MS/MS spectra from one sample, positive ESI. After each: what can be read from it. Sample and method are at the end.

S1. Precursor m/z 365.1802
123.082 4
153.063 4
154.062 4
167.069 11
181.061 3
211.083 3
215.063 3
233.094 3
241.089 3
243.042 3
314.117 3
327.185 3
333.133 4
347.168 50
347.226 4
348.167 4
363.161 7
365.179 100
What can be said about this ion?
Precursor loses H2O to 347.168. Observed at 1.9 min.

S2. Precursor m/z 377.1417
93.073 2
126.056 1
137.068 2
209.078 3 C9H14NaO4+
211.081 2 C7H15O7+
221.077 1
229.046 1
235.101 2
261.139 1
299.103 1
313.102 1
319.135 17 C12H24NaO8+
320.147 1
331.139 1
335.132 1 C14H23O9+
336.988 1
375.164 2
377.141 100
What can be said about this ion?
Ion formula probably C14H26NaO10+. Observed at 2.1 min.

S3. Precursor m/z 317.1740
107.049 100 C7H7O+
108.053 9
111.084 8
133.064 36 C9H9O+
133.105 9
147.078 10
158.988 8
162.135 9
167.036 10
174.085 11
187.111 35 C13H15O+
194.124 8
200.067 8
205.012 8
245.072 9
259.145 8
270.106 8
281.156 24
Identity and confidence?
Ion C19H25O4+, likely [M+H]+ of C19H24O4; structure open. Observed at 3.0 min.

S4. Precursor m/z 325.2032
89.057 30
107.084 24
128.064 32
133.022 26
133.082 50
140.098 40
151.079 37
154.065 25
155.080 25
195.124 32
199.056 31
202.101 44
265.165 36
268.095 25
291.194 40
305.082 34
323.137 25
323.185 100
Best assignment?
Fragments with one fitting formula: 154.065 C11H8N+. Observed at 3.1 min.

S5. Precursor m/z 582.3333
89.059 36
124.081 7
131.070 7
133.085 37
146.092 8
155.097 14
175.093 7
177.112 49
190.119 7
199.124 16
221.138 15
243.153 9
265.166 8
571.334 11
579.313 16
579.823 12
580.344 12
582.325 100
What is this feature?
Fragments with one fitting formula: 146.092 C5H12N3O2+, 131.070 C6H11O3+, 89.059 C4H9O2+. Observed at 3.4 min.

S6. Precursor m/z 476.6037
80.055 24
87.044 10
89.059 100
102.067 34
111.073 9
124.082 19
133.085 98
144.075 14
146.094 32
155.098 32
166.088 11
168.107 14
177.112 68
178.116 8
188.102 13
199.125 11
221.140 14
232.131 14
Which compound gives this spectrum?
Fragments with one fitting formula: 133.085 C6H13O3+, 89.059 C4H9O2+, 87.044 C4H7O2+. Observed at 3.6 min.

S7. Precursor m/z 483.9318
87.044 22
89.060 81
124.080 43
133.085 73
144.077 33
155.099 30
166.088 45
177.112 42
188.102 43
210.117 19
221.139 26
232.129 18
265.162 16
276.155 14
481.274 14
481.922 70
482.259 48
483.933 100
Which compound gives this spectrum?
Fragments with one fitting formula: 144.077 C5H10N3O2+, 89.060 C4H9O2+, 87.044 C4H7O2+. Observed at 3.6 min.

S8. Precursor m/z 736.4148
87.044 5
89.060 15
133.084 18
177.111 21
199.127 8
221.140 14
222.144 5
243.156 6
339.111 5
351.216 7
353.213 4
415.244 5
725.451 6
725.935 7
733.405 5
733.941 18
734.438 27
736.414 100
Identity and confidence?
Fragments with one fitting formula: 89.060 C4H9O2+, 87.044 C4H7O2+. Observed at 3.7 min.

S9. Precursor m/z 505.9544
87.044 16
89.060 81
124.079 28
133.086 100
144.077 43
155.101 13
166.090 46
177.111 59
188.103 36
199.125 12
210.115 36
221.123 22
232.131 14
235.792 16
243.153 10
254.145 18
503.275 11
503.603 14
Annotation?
Fragments with one fitting formula: 89.060 C4H9O2+, 87.044 C4H7O2+. Observed at 3.7 min.

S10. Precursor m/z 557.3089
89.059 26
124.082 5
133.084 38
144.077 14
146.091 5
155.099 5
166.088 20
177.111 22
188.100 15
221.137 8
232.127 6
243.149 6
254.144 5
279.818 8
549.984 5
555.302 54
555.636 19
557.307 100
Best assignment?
Ion formula probably C30H46NaO8+. Another ion of the same compound would help confirm this. Observed at 3.7 min.

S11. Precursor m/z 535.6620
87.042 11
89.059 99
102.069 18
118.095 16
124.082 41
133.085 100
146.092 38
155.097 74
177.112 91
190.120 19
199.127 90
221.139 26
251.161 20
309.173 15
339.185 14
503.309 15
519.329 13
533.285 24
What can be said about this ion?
Fragments with one fitting formula: 146.092 C5H12N3O2+, 133.085 C6H13O3+, 89.059 C4H9O2+. Observed at 3.8 min.

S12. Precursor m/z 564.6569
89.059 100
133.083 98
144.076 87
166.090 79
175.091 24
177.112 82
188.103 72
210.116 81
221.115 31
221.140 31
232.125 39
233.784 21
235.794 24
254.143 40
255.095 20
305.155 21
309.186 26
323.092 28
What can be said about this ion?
Fragments with one fitting formula: 144.076 C5H10N3O2+, 89.059 C4H9O2+. Observed at 3.8 min.

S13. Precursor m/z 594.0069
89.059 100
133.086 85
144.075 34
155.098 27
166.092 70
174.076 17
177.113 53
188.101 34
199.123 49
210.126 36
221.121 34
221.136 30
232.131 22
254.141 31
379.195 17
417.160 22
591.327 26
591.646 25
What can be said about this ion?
Fragments with one fitting formula: 133.086 C6H13O3+, 89.059 C4H9O2+. Observed at 3.8 min.

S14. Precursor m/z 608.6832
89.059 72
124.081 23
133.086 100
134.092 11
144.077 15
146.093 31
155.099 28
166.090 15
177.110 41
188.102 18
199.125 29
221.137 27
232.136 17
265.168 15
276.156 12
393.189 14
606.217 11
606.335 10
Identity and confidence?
Fragments with one fitting formula: 133.086 C6H13O3+, 89.059 C4H9O2+. Observed at 3.8 min.

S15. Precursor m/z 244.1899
81.079 5
83.087 6
96.088 4
100.066 6
107.090 5
111.080 5 C7H11O+
140.152 7
151.131 4
155.105 5
163.145 5
180.170 7
204.088 5
208.172 8
209.157 4
220.095 6
223.011 5
226.180 100 C13H24NO2+
227.181 35
What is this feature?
Ion C13H26NO3+, likely [M+H]+ of C13H25NO3; structure open. Observed at 3.9 min.
Candidates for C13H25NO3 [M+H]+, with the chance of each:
N-Undecanoylglycine, CCCCCCCCCCC(=O)NCC(=O)O, p=15%
something else, p=85%

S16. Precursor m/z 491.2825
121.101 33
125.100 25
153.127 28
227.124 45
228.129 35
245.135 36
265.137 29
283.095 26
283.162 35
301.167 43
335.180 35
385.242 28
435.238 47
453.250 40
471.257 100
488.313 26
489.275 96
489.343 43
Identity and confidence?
Fragments with one fitting formula: 153.127 C10H17O+, 121.101 C9H13+. Observed at 4.1 min.

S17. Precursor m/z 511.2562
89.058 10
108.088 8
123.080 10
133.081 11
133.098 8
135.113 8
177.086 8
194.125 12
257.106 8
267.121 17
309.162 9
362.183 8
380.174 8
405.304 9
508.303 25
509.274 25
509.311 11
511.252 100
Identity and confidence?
Fragments with one fitting formula: 135.113 C5H15N2O2+, 123.080 C8H11O+. Observed at 4.2 min.

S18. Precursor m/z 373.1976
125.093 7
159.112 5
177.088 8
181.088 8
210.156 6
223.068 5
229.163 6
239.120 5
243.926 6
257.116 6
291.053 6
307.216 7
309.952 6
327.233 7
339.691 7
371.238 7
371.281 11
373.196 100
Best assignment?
Ion formula probably C20H30NaO5+. This scan alone may not settle the call. Observed at 4.6 min.

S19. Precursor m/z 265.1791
85.058 4
99.081 11 C6H11O+
109.059 3
121.029 6 C7H5O2+
121.102 5
125.024 15
126.030 4
135.120 5
139.036 7
148.120 4
149.098 4
191.098 3
195.101 100 C11H15O3+
196.104 11
215.114 4
221.185 5
247.166 4
265.182 27
Identity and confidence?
Ion formula probably C16H25O3+. Observed at 5.4 min.

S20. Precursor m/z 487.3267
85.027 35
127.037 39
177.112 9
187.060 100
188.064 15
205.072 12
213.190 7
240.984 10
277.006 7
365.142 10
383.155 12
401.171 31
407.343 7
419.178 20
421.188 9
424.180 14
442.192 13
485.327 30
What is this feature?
Ion formula probably C26H47O8+. Much of the strong signal is not assigned to this ion. Observed at 5.7 min.

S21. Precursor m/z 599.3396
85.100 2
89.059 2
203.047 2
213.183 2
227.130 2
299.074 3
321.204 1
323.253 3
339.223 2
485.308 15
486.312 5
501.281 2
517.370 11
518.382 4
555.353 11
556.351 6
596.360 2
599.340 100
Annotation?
Fragments with one fitting formula: 89.059 C4H9O2+. Observed at 5.8 min.

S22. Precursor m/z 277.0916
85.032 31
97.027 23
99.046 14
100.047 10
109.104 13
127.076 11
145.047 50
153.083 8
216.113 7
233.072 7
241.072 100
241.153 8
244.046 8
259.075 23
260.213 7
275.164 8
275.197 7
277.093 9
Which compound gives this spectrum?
Ion formula probably C11H17O8+. This scan alone may not settle the call. Observed at 5.8 min.

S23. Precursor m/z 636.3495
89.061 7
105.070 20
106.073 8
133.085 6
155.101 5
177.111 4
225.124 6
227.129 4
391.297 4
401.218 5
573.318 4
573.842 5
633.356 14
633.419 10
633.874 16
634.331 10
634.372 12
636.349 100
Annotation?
Fragments with one fitting formula: 105.070 C8H9+. Observed at 6.0 min.

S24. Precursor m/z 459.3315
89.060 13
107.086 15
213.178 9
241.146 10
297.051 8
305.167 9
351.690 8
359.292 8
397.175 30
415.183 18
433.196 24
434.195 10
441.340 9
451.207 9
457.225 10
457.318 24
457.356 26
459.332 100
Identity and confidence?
Fragments with one fitting formula: 107.086 C8H11+, 89.060 C4H9O2+. Observed at 6.0 min.

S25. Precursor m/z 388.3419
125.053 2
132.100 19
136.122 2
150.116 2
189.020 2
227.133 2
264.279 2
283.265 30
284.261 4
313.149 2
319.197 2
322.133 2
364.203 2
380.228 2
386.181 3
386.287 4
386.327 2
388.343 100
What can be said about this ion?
Ion formula probably C22H46NO4+. This scan alone may not settle the call. Observed at 6.0 min.
